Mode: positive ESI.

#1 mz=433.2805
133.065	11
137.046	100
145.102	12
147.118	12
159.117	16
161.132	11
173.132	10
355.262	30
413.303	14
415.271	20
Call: Ranked ion formulas (unconfirmed): C23H37N4O4+ (91% of fragment height). Mass differences fit H2O to 415.271. Small ions: 159.117 C12H15+, 147.118 C11H15+, 145.102 C11H13+. RT = 359 s

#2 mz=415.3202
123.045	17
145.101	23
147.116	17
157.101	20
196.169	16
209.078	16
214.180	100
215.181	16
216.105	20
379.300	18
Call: Best ion formula, uncertain: C27H43O3+. RT = 326 s

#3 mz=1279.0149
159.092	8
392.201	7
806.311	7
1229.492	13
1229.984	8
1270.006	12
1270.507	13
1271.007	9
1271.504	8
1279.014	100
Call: No confident match or formula. RT = 342 s

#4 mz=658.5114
89.060	51	C4H9O2+
123.042	29
133.087	100	C6H13O3+
177.113	54	C8H17O4+
181.084	36
197.078	32
329.160	28	C16H25O7+
341.158	30
641.482	31	C33H69O11+
658.511	35	precursor
Call: [M+NH4]+ of C33H68O11; a weak lead is C13-Alcohol-10-ethoxylate, CCCCCCCCCCCCCOCCOCCOCCOCCOCCOCCOCCOCCOCCOCCO or something close to it. RT = 460 s.
Chance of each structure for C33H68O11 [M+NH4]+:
C13-Alcohol-10-ethoxylate, CCCCCCCCCCCCCOCCOCCOCCOCCOCCOCCOCCOCCOCCOCCO: 23%
CCCCCCCOCCOCCOCCOCCOCC(O)COCCOCCOCCOCCOCCCCCCC: 5%
CCCCCCCCCCCC(C)OCCOCCOCCOCCOCCOCCOCCOCCOCCOCCO: 4%
CCCCCCCOCCOCCOCCOCCOCCOCCOCCOCCOCCOCCOCCCCCC: 3%
none of these: 65%

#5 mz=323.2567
83.087	58	C6H11+
95.086	56	C7H11+
97.102	50	C7H13+
107.086	69	C8H11+
109.102	47	C8H13+
121.102	69	C9H13+
135.117	100	C10H15+
149.133	81	C11H17+
153.127	43	C10H17O+
247.243	76	C18H31+
Call: Best ion formula, uncertain: C18H36NaO3+. RT = 455 s.
Chance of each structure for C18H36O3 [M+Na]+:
18-hydroxyoctadecanoic acid, O=C(O)CCCCCCCCCCCCCCCCCO: 24%
10(S)-Hydroxyoctadecanoic acid, CCCCCCCCC(O)CCCCCCCCC(=O)O: 11%
9-hydroxy-octadecanoate, CCCCCCCCCC(O)CCCCCCCC(=O)O: 4%
11-Hydroxystearic acid, CCCCCCCC(O)CCCCCCCCCC(=O)O: 4%
none of these: 57%

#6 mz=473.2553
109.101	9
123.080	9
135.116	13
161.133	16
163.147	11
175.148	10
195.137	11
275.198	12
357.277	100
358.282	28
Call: Composition C24H41O7S+; not identified further. Some main peaks are unassigned, so the spectrum may be mixed. RT = 338 s

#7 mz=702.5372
89.061	58	C4H9O2+
123.042	42
133.087	100	C6H13O3+
137.058	26
177.112	62	C8H17O4+
209.079	23
255.121	27	C13H19O5+
329.158	27	C16H25O7+
685.511	43	C35H73O12+
702.540	40	precursor
Call: Best ion formula, uncertain: C35H76NO12+. Likely class: Organooxygen compounds. RT = 461 s.
Chance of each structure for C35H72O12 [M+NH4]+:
CCCCCCCCCCCCCOCCOCCOCCOCCOCCOCCOCCOCCOCCOCCOCCO: 21%
CC(C)CCCCCCCCCCOCCOCCOCCOCCOCCOCCOCCOCCOCCOCCOCCO: 6%
none of these: 73%

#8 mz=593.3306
123.041	3
124.076	10	C7H10NO+
180.102	100	C10H14NO2+
181.105	12
303.170	51	C17H23N2O3+
304.172	7
343.165	14	C19H23N2O4+
344.170	10
468.247	7	C26H34N3O5+
555.268	4
Call: [M+H]+ of C33H44N4O6; best candidate, uncertain: Urobilinogen, CCC1=C(C)C(Cc2[nH]c(Cc3[nH]c(CC4NC(=O)C(C)=C4CC)c(C)c3CCC(=O)O)c(CCC(=O)O)c2C)NC1=O. Likely class: Tetrapyrroles and derivatives. RT = 350 s.
Chance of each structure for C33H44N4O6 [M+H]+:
Urobilinogen, CCC1=C(C)C(Cc2[nH]c(Cc3[nH]c(CC4NC(=O)C(C)=C4CC)c(C)c3CCC(=O)O)c(CCC(=O)O)c2C)NC1=O: 64%
CCC1=C(C)C(Cc2[nH]c(Cc3[nH]c(CC4NC(=O)C(CC)=C4C)c(C)c3CCC(=O)O)c(CCC(=O)O)c2C)NC1=O: 6%
none of these: 30%

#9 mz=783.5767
209.077	6
337.253	33	C24H33O+
338.256	11
339.264	11
355.263	100	C24H35O2+
356.267	28
357.279	91	C24H37O2+
358.282	27
373.274	38	C24H37O3+
374.279	9
Call: [M+H]+ of C48H78O8; a weak lead is CC(CCC(=O)O)C1CCC2C3C(O)CC4CC(OC(=O)CCC(C)C5CCC6C7C(O)CC8CC(O)CCC8(C)C7CC(O)C56C)CCC4(C)C3CCC12C or something close to it. RT = 389 s.
Chance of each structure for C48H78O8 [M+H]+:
CC(CCC(=O)O)C1CCC2C3C(O)CC4CC(OC(=O)CCC(C)C5CCC6C7C(O)CC8CC(O)CCC8(C)C7CC(O)C56C)CCC4(C)C3CCC12C: 24%
CC(CCC(=O)OC1CCC2(C)C(C1)CC(O)C1C2CC(O)C2(C)C(C(C)CCC(=O)O)CCC12)C1CCC2C3CCC4CC(O)CCC4(C)C3CC(O)C12C: 10%
CC(CCC(=O)OC1CCC2(C)C(C1)CC(O)C1C2CC(O)C2(C)C(C(C)CCC(=O)O)CCC12)C1CCC2C3C(O)CC4CC(O)CCC4(C)C3CCC12C: 7%
none of these: 59%

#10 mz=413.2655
121.100	11	C9H13+
123.041	20
135.119	11
139.079	12
145.100	14
159.117	10	C12H15+
209.079	19
368.317	11
397.195	11
413.267	100	precursor
Call: Likely formula C24H38O4 ([M+Na]+, ion C24H38NaO4+). Likely class: Steroids and steroid derivatives. RT = 359 s.
Chance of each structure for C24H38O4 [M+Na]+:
Apocholic acid, CC(CCC(=O)O)C1CCC2=C3CCC4CC(O)CCC4(C)C3CC(O)C21C: 47%
3beta,7beta-Dihydroxychol-5-en-24-oic Acid, CC(CCC(=O)O)C1CCC2C3C(O)C=C4CC(O)CCC4(C)C3CCC12C: 5%
none of these: 48%

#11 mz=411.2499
91.055	4	C7H7+
107.088	4
119.086	33	C9H11+
123.043	4
135.080	7	C9H11O+
143.083	3
159.114	3
185.134	4	C14H17+
395.298	5
411.250	100	precursor
Call: Likely formula C24H36O4 ([M+Na]+, ion C24H36NaO4+). Likely class: Steroids and steroid derivatives. This scan alone may not settle the call. RT = 373 s.
Chance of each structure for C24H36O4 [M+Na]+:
3,12-Diketocholanic acid, CC(CCC(=O)O)C1CCC2C3CCC4CC(=O)CCC4(C)C3CC(=O)C12C: 40%
7alpha-hydroxy-3-oxochol-4-en-24-oate, CC(CCC(=O)O)C1CCC2C3C(O)CC4=CC(=O)CCC4(C)C3CCC12C: 20%
3,6-Diketocholanic acid, CC(CCC(=O)O)C1CCC2C3CC(=O)C4CC(=O)CCC4(C)C3CCC12C: 7%
none of these: 33%

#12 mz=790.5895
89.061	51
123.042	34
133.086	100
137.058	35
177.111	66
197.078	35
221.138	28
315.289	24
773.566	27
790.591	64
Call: Mass differences fit NH3 to 773.566. Small ions: 89.061 C4H9O2+. Commonly read as 89.061 (polyethylene glycol unit), though other structures fit. RT = 460 s

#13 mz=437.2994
121.100	10
123.055	67	C6H7N2O+
124.056	11
139.109	10
141.066	64	C6H9N2O2+
157.016	9
419.289	9	C24H39N2O4+
435.234	12
435.271	12
437.300	100	precursor
Call: Likely formula C24H40N2O5 ([M+H]+, ion C24H41N2O5+). This scan alone may not settle the call. RT = 329 s

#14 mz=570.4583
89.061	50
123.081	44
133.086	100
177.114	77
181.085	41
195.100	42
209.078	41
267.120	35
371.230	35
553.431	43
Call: Composition C29H64NO9+; not identified further. This scan alone may not settle the call. RT = 462 s

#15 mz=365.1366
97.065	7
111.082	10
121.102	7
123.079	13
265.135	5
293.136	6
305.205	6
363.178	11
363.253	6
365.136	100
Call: Best ion formula, uncertain: C20H22NaO5+. RT = 418 s

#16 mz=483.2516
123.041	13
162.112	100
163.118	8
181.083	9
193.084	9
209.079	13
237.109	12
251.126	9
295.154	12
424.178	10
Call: Mass differences fit C3H9N to 424.178. RT = 341 s

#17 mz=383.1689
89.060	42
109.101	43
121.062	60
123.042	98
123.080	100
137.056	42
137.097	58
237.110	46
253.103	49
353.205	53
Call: Best ion formula, uncertain: C19H27O8+. This scan alone may not settle the call. RT = 445 s

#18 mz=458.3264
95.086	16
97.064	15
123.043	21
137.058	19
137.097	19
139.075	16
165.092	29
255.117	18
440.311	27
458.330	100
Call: Small ions: 137.097 C9H13O+, 95.086 C7H11+. RT = 391 s

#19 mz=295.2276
81.034	66	C5H5O+
81.070	44	C6H9+
93.071	46	C7H9+
95.050	83	C6H7O+
107.086	52	C8H11+
119.086	45	C9H11+
133.103	46	C10H13+
151.112	100	C10H15O+
165.127	71	C11H17O+
277.216	48	C18H29O2+
Call: A weak lead: FA 18:3;O, C18H30O3, [M+H]+. RT = 433 s

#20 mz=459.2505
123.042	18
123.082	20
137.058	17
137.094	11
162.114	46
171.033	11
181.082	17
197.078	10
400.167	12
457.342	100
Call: No confident match or formula. RT = 344 s

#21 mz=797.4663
141.018	40	C6H5O4+
159.029	15	C6H7O5+
163.060	31	C6H11O5+
203.179	28	C15H23+
217.195	17	C16H25+
221.190	17	C15H25O+
423.361	100	C30H47O+
424.365	38
441.371	73	C30H49O2+
442.374	26
Call: [M+H]+ of C42H68O14; a weak lead is Soyasaponin III, CC1(C)CC(O)C2(C)CCC3(C)C(=CCC4C5(C)CCC(OC6OC(C(=O)O)C(O)C(O)C6OC6OC(CO)C(O)C(O)C6O)C(C)(CO)C5CCC43C)C2C1 or something close to it. Likely class: Prenol lipids. RT = 353 s.
Chance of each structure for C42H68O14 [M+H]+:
Soyasaponin III, CC1(C)CC(O)C2(C)CCC3(C)C(=CCC4C5(C)CCC(OC6OC(C(=O)O)C(O)C(O)C6OC6OC(CO)C(O)C(O)C6O)C(C)(CO)C5CCC43C)C2C1: 43%
CC1(C)CC2C3=CCC4C5(C)CCC(OC6OC(C(=O)O)C(O)C(O)C6OC6OC(CO)C(O)C(O)C6O)C(C)(CO)C5CCC4(C)C3(C)CCC2(C)CC1O: 7%
none of these: 50%

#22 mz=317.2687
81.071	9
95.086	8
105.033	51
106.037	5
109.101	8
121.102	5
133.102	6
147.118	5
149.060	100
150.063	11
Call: Likely formula C18H36O4 ([M+H]+, ion C18H37O4+). RT = 393 s

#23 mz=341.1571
99.047	8
105.035	100	C7H5O+
123.081	16
123.117	12	C9H15+
137.095	9	C9H13O+
149.097	8	C10H13O+
161.096	8	C11H13O+
163.076	50	C10H11O2+
179.107	12	C11H15O2+
209.077	9
Call: Best ion formula, uncertain: C15H26NaO7+. This spectrum alone may not be enough to confirm it. RT = 418 s

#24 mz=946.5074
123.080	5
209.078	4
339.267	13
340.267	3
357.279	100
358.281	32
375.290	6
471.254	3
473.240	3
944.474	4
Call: Best ion formula, uncertain: C53H68N7O9+. RT = 340 s

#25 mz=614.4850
89.061	61	C4H9O2+
123.041	41
133.086	100	C6H13O3+
177.114	65
181.082	29
237.114	23	C13H17O4+
295.153	26	C16H23O5+
329.155	21
415.251	19	C18H39O10+
597.461	23	C31H65O10+
Call: Best ion formula, uncertain: C31H68NO10+. Likely class: Organooxygen compounds. RT = 461 s

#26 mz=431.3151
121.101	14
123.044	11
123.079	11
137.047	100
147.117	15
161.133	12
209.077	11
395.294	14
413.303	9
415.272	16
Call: Best ion formula, uncertain: C27H43O4+. Some main peaks are unassigned, so the spectrum may be mixed. RT = 362 s

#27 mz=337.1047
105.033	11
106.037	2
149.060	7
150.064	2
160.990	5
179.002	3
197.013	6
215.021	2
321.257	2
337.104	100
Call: Likely Diethylene glycol dibenzoate, O=C(OCCOCCOC(=O)c1ccccc1)c1ccccc1 (C18H18O5, [M+Na]+). RT = 386 s

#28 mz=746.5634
89.060	48	C4H9O2+
123.040	34
133.086	100	C6H13O3+
137.058	35
177.112	54	C8H17O4+
197.080	40	C10H13O4+
209.081	24
729.535	25	C37H77O13+
730.534	25	C36H76NO13+
746.561	81	precursor
Call: Best ion formula, uncertain: C37H80NO13+. RT = 459 s

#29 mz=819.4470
123.043	15
137.057	13
181.082	7	C8H14NaO3+
195.101	15	C11H15O3+
255.123	8
283.118	8	C14H19O6+
327.139	9
403.192	9
817.413	8
819.449	100	precursor
Call: [M+Na]+ of C42H68O14; a weak lead is Soyasaponin III, CC1(C)CC(O)C2(C)CCC3(C)C(=CCC4C5(C)CCC(OC6OC(C(=O)O)C(O)C(O)C6OC6OC(CO)C(O)C(O)C6O)C(C)(CO)C5CCC43C)C2C1 or something close to it. This ion alone may not settle the call. RT = 354 s

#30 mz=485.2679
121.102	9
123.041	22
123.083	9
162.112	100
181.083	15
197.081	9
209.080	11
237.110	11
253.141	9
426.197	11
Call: Mass differences fit C3H9N to 426.197. Small ions: 121.102 C9H13+. RT = 352 s

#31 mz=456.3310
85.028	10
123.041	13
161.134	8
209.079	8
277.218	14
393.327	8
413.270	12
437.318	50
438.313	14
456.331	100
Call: Small ions: 85.028 C4H5O2+. RT = 358 s

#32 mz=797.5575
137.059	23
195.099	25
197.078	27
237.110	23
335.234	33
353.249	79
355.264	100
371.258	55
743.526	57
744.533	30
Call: Mass differences fit 3 H2O to 743.526. RT = 446 s

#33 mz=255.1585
109.101	100	C8H13+
111.081	42	C7H11O+
121.101	29	C9H13+
135.081	41	C9H11O+
137.096	39	C9H13O+
139.076	41	C8H11O2+
149.132	49	C11H17+
151.148	32	C11H19+
167.142	48	C11H19O+
195.138	48	C12H19O2+
Call: Likely formula C14H22O4 ([M+H]+, ion C14H23O4+). RT = 328 s

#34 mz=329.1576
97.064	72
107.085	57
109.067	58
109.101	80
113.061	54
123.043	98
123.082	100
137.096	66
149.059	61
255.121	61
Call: Small ions: 113.061 C6H9O2+, 109.101 C8H13+. RT = 427 s

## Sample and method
Organism: Homo sapiens
Instrument: maXis
Method: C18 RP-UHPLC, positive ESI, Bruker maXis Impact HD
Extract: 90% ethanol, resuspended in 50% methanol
Material: feces (swab extract)
Study: feeding study
Tags: human, fecal, swab wash test
